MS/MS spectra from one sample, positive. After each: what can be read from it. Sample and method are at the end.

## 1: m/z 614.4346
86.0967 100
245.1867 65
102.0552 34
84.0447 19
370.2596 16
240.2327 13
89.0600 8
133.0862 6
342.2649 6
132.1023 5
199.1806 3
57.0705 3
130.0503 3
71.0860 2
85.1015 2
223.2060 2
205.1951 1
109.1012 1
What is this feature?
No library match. Formula: undetermined. By mass alone: 133.0862 C6H13O3+, 102.0552 C4H8NO2+, 89.0600 C4H9O2+, 86.0967 C5H12N+, 84.0447 C4H6NO+. Often a marker: 86.0967 (leucine or isoleucine immonium), 84.0447 (glutamate or glutamine fragment); isomers are possible. Elutes at 10.5 min.

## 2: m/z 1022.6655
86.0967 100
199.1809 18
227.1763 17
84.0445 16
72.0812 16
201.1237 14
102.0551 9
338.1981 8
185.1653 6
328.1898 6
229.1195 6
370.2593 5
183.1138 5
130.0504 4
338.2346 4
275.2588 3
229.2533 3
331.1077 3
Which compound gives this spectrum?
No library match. Formula: undetermined. By mass alone: 102.0551 C4H8NO2+, 86.0967 C5H12N+, 84.0445 C4H6NO+, 72.0812 C4H10N+. Often a marker: 86.0967 (leucine or isoleucine immonium), 84.0445 (glutamate or glutamine fragment); isomers are possible. Elutes at 10.5 min.

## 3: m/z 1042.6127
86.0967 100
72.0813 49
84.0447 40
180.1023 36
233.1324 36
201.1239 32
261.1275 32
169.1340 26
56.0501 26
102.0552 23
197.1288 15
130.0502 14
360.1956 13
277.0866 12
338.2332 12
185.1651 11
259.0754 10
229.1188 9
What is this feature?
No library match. Formula: undetermined. By mass alone: 169.1340 C9H17N2O+, 130.0502 C5H8NO3+, 102.0552 C4H8NO2+, 86.0967 C5H12N+, 84.0447 C4H6NO+, 72.0813 C4H10N+, 56.0501 C3H6N+. Often a marker: 86.0967 (leucine or isoleucine immonium), 84.0447 (glutamate or glutamine fragment); isomers are possible. Elutes at 10.5 min.

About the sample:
Source given for the study: AH 48
Acquired on: Q Exactive
Title: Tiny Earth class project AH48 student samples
